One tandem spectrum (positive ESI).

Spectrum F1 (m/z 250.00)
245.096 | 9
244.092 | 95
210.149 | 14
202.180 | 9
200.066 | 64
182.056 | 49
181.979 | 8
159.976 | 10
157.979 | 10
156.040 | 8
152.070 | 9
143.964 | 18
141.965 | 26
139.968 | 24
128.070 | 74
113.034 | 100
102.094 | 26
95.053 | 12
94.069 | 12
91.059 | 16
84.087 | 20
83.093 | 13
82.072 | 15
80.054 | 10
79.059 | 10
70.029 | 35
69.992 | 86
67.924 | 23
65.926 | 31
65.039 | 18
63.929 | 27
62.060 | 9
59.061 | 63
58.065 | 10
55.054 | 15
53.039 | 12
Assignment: Reads as inorganic or metal-containing ion. A better scan would help confirm this. Elutes at 6.8 min.

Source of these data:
Source given for the study: Air samples (PM2.5)
Mass spectrometer: Q Exactive HF-X
Material: PM2.5 air particulate
Extract: water (water-soluble organic compounds)
Study: MCOH LC-Orbitrap HRMS ESI+ WSOC Dataset
Accession: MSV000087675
